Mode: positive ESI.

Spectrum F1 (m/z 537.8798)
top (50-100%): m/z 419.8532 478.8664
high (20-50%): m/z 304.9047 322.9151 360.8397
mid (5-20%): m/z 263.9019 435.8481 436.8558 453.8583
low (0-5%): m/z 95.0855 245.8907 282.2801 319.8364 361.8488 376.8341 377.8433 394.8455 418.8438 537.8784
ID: Likely inorganic or metal-containing ion. RT = 1775 s

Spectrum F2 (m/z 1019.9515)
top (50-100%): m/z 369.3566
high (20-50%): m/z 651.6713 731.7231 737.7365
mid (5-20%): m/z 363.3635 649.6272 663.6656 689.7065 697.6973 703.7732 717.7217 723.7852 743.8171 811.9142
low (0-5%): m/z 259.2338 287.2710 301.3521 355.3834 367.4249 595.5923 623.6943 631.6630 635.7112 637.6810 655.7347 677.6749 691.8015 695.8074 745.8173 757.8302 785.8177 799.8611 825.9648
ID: Ion formula probably C72H123O2+. This scan alone may not settle the call. Much of the strong signal is not assigned to this ion. RT = 1757 s

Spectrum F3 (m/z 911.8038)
top (50-100%): m/z 627.5954 [C39H79O5+]
high (20-50%): m/z 629.5956 655.6275
mid (5-20%): m/z 599.5173 605.5687 628.6133 630.6144
low (0-5%): m/z 607.6730 [C42H87O+]
ID: C57H108NaO6+; most likely C57H108O6 as [M+Na]+. No structure assigned. This scan alone may not settle the call. RT = 1767 s

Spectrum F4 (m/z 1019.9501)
top (50-100%): m/z 1019.9512 [C72H123O2+ (precursor)]
high (20-50%): m/z 369.3523 [C27H45+]
mid (5-20%): m/z 95.0853 [C7H11+] 107.0850 [C8H11+] 109.1010 [C8H13+] 135.1172 [C10H15+] 147.1171 [C11H15+] 149.1328 [C11H17+] 161.1323 [C12H17+] 175.1481 [C13H19+] 649.5922 [C45H77O2+] 689.6193 697.6686 737.6917 743.6699 [C52H87O2+]
low (0-5%): m/z 93.0703 [C7H9+] 105.0702 [C8H9+] 111.1164 [C8H15+] 121.1009 [C9H13+] 123.1168 [C9H15+] 142.1092 165.1650 189.1633 [C14H21+] 202.1850 215.1803 [C16H23+] 243.2106 [C18H27+] 247.2438 259.2431 [C19H31+] 285.2917 313.2926 651.6056 [C45H79O2+] 663.6035 703.6360 [C49H83O2+] 757.6775 766.4514 868.7885
ID: C72H123O2+; most likely C72H122O2 as [M+H]+. No structure assigned. This scan alone may not settle the call. RT = 1765 s.
Ranked candidates for C72H122O2 [M+H]+: 0.25 CC(C)CCCC(C)C1CCC2C3CC=C4CC(CCCCCCCCC=CCCCCCCCC(=O)OC5CCC6(C)C(=CCC7C6CCC6(C)C(C(C)CCCC(C)C)CCC76)C5)CCC4(C)C3CCC12C; 0.75 none of these

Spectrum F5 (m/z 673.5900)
top (50-100%): m/z 305.2820 [C19H38NaO+]
mid (5-20%): m/z 369.3581
low (0-5%): m/z 304.3639 655.5615 656.5427
ID: C45H78NaO2+; most likely C45H78O2 as [M+Na]+. No structure assigned. This scan alone may not settle the call. RT = 1769 s

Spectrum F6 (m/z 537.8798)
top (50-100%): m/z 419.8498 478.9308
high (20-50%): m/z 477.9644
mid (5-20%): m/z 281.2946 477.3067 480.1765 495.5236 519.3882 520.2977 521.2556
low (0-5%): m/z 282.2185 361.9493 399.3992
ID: Likely inorganic or metal-containing ion. This scan alone may not settle the call. RT = 1775 s

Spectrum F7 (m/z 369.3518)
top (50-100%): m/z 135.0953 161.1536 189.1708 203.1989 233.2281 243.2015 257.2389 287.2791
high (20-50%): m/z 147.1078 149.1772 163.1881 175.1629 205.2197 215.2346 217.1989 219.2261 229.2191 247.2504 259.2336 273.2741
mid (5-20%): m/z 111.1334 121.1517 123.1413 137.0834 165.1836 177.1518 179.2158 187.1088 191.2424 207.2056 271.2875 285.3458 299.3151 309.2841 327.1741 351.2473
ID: Ion formula C27H45+; adduct and structure open. This scan alone may not settle the call. Much of the strong signal is not assigned to this ion. RT = 1777 s

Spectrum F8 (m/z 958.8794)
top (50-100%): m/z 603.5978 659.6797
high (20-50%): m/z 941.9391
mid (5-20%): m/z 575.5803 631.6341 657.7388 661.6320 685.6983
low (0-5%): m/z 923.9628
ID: Ion formula C61H116NO6+; adduct and structure open. This scan alone may not settle the call. RT = 1763 s

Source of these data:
Source: Homo sapiens
Mass spectrometer: LTQ Velos ETD
Sample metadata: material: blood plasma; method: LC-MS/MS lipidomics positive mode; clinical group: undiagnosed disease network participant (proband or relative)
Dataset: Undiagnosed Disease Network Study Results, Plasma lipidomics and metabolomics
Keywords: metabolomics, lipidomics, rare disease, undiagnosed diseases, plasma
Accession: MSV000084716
